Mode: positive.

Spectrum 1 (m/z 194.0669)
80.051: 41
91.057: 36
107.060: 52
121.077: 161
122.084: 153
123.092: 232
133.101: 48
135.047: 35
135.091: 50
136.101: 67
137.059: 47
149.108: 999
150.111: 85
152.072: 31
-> Fragments with one fitting formula: 123.092 C7H11N2+. Retention 170 s.

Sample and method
Organism: Homo sapiens
Acquired on: maXis
Material: urine
Treatment: before probiotic supplement
Clinical group: pregnant
Method: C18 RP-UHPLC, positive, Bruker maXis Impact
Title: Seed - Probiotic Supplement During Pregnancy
